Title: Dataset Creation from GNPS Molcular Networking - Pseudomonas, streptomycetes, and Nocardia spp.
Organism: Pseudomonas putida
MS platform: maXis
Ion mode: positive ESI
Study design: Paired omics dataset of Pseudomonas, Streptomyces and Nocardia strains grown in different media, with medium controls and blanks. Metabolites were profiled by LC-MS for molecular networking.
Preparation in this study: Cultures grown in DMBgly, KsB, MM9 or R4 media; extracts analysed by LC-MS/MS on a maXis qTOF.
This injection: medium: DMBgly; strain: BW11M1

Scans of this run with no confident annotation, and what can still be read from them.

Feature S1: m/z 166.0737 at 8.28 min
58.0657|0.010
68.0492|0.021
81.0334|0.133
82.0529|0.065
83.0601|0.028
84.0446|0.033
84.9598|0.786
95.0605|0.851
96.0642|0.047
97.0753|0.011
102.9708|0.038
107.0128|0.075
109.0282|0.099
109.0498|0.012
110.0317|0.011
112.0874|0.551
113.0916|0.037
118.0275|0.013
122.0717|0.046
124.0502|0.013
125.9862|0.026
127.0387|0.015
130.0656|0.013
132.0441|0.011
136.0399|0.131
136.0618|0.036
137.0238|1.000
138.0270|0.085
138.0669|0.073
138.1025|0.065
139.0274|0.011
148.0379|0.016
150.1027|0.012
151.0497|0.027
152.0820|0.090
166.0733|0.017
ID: Fragments with one fitting formula: 95.0605 C5H7N2+. No confident formula. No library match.

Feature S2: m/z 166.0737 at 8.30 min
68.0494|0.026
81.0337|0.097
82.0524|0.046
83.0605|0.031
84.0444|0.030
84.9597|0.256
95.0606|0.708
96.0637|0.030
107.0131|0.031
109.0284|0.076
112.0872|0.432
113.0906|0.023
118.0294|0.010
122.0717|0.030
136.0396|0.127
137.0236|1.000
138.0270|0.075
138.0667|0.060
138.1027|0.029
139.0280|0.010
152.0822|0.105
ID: Fragments with one fitting formula: 138.0667 C6H8N3O+, 109.0284 C6H5O2+, 95.0606 C5H7N2+. No confident formula. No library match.

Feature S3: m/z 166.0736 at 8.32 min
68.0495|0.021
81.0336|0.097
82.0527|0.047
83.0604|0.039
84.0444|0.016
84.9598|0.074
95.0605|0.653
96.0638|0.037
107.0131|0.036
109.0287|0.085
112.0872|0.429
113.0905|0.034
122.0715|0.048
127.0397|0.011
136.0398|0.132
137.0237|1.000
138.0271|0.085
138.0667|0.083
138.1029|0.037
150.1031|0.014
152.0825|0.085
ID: Fragments with one fitting formula: 138.0667 C6H8N3O+, 109.0287 C6H5O2+, 95.0605 C5H7N2+. No confident formula. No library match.

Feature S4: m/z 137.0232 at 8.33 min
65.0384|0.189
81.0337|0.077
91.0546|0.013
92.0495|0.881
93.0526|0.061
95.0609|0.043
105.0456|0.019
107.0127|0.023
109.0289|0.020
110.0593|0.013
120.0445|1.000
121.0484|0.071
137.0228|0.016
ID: Best ion formula, uncertain: C7H5O3+. Much of the strong signal is not assigned to this ion.

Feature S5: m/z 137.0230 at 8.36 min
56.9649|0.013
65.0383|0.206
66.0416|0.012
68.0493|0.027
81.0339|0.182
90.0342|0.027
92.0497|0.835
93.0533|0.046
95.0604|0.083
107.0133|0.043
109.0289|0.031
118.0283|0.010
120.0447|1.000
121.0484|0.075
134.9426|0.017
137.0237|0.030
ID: Best ion formula, uncertain: C7H5O3+. Much of the strong signal is not assigned to this ion.

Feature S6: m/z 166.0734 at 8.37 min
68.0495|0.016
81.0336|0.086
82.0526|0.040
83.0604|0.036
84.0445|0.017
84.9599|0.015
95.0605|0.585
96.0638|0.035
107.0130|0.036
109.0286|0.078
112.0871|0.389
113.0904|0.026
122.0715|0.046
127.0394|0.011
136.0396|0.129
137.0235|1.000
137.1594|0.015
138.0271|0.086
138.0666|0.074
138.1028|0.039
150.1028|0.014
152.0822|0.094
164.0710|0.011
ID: Fragments with one fitting formula: 138.0666 C6H8N3O+, 109.0286 C6H5O2+, 95.0605 C5H7N2+. No confident formula. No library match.

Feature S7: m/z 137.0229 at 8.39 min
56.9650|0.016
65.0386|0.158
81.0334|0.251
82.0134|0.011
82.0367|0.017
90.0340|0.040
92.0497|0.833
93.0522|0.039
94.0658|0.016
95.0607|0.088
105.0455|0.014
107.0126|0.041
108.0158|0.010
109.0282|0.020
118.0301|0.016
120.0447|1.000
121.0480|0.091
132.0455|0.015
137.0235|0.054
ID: Best ion formula, uncertain: C7H5O3+. Much of the strong signal is not assigned to this ion.

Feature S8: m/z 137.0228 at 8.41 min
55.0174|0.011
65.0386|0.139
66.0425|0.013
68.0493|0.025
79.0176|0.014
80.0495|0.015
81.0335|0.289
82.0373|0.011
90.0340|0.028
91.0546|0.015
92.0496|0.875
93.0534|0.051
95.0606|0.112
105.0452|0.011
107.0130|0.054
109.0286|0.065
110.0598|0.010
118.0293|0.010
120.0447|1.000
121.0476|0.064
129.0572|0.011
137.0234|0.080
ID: Best ion formula, uncertain: C7H5O3+. Much of the strong signal is not assigned to this ion.

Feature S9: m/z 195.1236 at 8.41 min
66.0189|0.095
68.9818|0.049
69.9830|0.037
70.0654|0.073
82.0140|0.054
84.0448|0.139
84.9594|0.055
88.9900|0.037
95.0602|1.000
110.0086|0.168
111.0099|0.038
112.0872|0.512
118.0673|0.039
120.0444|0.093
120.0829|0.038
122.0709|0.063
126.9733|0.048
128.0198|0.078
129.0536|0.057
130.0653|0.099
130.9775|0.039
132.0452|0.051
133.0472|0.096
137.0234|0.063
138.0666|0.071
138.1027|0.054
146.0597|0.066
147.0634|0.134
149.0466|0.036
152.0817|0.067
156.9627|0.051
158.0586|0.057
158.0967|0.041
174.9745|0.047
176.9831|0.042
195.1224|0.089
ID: Fragments with one fitting formula: 152.0817 C7H10N3O+, 138.1027 C7H12N3+, 138.0666 C6H8N3O+, 122.0709 C6H8N3+, 112.0872 C5H10N3+, 95.0602 C5H7N2+, 84.0448 C4H6NO+, 70.0654 C4H8N+. Formula candidates: C9H15N4O+ (55% of fragment height). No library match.

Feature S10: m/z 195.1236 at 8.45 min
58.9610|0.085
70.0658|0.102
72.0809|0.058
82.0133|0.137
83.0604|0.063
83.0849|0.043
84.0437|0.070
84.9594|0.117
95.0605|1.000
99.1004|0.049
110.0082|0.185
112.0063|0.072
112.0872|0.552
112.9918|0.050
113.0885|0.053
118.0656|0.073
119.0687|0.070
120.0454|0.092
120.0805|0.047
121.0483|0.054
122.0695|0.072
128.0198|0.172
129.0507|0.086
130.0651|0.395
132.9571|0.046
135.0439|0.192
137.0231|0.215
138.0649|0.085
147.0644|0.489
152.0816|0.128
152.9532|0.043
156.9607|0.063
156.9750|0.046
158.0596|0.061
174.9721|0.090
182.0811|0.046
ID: Fragments with one fitting formula: 152.0816 C7H10N3O+, 118.0656 C8H8N+, 112.0872 C5H10N3+, 95.0605 C5H7N2+, 83.0604 C4H7N2+, 72.0809 C4H10N+, 70.0658 C4H8N+. No confident formula. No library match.

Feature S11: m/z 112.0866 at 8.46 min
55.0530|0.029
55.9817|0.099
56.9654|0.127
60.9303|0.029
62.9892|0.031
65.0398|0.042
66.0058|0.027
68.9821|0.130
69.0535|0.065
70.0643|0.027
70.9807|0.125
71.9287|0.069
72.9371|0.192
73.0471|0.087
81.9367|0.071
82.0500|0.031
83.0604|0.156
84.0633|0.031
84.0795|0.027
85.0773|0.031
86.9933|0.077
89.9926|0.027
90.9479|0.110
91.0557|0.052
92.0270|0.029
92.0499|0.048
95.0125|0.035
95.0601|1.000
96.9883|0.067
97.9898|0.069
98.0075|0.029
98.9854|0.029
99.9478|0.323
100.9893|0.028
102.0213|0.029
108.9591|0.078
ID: C5H10N3+; most likely C5H9N3 as [M+H]+. No structure assigned.
Annotated peaks: 83.0604 = C4H7N2+ (loss of CH3N) | 95.0601 = C5H7N2+ (loss of NH3)
Structure candidates for C5H9N3 [M+H]+, most likely first: Betazole, NCCc1ccn[nH]1: 0.10 | Histamine, NCCc1c[nH]cn1: 0.05 | none of these: 0.85

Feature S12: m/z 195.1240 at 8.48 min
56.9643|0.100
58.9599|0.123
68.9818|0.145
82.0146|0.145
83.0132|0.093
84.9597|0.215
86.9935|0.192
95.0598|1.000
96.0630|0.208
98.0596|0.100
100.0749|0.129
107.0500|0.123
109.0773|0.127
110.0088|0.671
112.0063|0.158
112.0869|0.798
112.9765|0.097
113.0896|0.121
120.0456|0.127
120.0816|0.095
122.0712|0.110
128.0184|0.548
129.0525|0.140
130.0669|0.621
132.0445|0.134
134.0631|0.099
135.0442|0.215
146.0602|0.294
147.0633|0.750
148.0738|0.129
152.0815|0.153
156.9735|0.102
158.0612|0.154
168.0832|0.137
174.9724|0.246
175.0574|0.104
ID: Fragments with one fitting formula: 152.0815 C7H10N3O+, 122.0712 C6H8N3+, 120.0816 C8H10N+, 112.0869 C5H10N3+. No confident formula. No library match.

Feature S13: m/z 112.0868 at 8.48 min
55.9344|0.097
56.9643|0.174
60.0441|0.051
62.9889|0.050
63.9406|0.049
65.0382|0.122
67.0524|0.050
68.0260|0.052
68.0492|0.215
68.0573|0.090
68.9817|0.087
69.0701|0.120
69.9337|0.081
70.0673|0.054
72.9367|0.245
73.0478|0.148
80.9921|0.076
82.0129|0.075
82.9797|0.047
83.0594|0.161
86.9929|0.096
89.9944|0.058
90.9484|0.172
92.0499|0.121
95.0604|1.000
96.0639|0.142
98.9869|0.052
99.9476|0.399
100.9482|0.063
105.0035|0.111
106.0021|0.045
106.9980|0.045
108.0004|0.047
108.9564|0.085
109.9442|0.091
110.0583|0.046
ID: Composition C5H10N3+; not identified further. This scan alone may not settle the call.

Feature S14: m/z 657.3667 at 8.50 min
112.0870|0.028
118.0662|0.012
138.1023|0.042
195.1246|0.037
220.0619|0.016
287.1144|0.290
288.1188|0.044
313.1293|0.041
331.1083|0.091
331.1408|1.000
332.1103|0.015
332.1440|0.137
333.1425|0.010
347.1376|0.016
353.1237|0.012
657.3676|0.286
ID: Best ion formula, uncertain: C28H58NaO15+. Another ion of the same compound would help confirm this.

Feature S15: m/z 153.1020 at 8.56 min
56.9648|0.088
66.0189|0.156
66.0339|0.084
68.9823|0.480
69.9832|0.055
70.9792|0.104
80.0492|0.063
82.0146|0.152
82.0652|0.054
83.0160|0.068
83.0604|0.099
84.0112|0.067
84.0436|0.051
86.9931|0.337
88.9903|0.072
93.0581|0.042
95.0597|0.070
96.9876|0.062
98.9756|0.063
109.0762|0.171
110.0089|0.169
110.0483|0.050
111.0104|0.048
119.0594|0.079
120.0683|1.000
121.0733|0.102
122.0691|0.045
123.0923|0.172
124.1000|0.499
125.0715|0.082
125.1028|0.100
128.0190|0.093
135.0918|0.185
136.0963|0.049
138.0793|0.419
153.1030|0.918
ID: C8H13N2O+; most likely C8H12N2O as [M+H]+. No structure assigned.
Annotated peaks: 66.0339 = C4H4N+ (loss of C4H9NO) | 80.0492 = C5H6N+ (loss of C3H7NO) | 82.0652 = C5H8N+ (loss of C3H5NO) | 83.0604 = C4H7N2+ (loss of C4H6O) | 84.0436 = C4H6NO+ (loss of C4H7N) | 95.0597 = C5H7N2+ (loss of C3H6O) | 109.0762 = C6H9N2+ (loss of C2H4O) | 120.0683 = C7H8N2+• | 123.0923 = C7H11N2+ (loss of CH2O) | 125.0715 = C6H9N2O+ (loss of C2H4) | 135.0918 = C8H11N2+ (loss of H2O) | 138.0793 = C7H10N2O+• | 153.1030 = C8H13N2O+ (precursor)
Structure candidates for C8H12N2O [M+H]+, most likely first: CCc1cncc(CCO)n1 (in silico): 0.04 | 3,6-diamino-2,4-dimethylphenol, Cc1cc(N)c(O)c(C)c1N (in silico): 0.03 | CCc1cnc(CO)cc1N (in silico): 0.03 | none of these: 0.90

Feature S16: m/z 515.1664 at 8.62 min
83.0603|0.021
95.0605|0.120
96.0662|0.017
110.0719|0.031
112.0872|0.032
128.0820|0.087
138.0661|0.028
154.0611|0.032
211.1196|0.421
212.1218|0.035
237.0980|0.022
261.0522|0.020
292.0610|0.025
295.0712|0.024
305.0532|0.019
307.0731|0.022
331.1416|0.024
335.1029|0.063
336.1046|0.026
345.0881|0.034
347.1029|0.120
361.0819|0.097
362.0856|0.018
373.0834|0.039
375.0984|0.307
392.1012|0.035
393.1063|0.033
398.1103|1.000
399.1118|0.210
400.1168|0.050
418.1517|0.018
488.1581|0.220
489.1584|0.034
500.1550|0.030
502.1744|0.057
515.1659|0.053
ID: Precursor loses HCN to 488.1581. Fragments with one fitting formula: 128.0820 C5H10N3O+, 95.0605 C5H7N2+. Formula candidates: C26H23N6O6+ (91% of fragment height). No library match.
